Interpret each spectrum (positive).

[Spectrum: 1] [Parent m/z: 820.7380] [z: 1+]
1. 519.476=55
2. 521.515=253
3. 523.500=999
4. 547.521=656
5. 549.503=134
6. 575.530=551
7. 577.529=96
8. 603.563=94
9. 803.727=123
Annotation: Ion formula C51H98NO6+; adduct and structure open. A better scan would help confirm this. Eluted at 27.4 min.

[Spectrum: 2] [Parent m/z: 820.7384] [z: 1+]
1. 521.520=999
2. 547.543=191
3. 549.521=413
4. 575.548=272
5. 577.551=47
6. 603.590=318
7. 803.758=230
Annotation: Ion formula C51H98NO6+; adduct and structure open. A better scan would help confirm this. Eluted at 27.2 min.

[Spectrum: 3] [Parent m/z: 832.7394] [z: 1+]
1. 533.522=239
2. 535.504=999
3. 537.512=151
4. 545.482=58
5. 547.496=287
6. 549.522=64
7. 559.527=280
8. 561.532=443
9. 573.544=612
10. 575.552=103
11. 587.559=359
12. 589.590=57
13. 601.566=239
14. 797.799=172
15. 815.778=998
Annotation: Ion formula probably C52H98NO6+. Eluted at 27.1 min.

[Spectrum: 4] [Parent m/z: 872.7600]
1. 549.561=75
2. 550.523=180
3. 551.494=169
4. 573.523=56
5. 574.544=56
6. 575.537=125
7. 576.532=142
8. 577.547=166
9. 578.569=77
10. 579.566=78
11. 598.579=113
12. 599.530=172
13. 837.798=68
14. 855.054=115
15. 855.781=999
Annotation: Ion formula C55H100NO6+; adduct and structure open. The selected precursor is its M+2 isotope peak. Eluted at 27.1 min.

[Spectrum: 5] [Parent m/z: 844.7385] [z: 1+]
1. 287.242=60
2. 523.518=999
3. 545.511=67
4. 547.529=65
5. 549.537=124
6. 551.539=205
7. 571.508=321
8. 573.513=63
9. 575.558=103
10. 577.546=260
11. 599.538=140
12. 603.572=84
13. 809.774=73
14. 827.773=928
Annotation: Ion formula C53H98NO6+; adduct and structure open. A better scan would help confirm this. Eluted at 27.1 min.

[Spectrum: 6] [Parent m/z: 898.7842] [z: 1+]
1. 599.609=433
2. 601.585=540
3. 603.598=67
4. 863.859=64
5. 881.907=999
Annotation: Ion formula probably C57H104NO6+. Some main peaks are unassigned, so the spectrum may be mixed. Eluted at 27.4 min.

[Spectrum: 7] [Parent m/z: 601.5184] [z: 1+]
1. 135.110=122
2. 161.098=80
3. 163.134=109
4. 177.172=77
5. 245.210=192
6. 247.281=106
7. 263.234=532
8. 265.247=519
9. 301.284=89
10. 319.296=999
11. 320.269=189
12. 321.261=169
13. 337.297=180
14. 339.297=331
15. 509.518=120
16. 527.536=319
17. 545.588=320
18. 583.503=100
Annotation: Ion formula probably C39H69O4+. Eluted at 27.3 min.

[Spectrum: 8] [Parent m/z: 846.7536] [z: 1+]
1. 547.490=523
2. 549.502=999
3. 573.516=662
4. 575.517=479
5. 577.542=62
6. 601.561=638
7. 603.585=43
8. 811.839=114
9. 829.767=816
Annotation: Ion formula C53H100NO6+; adduct and structure open. A better scan would help confirm this. Eluted at 27.4 min.

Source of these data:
Instrument: LTQ Velos ETD
Study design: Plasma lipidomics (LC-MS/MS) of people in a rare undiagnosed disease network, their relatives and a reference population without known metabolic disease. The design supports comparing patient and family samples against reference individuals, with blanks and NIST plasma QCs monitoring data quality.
Method: LC-MS/MS lipidomics positive mode
Run type: pooled QC
Project: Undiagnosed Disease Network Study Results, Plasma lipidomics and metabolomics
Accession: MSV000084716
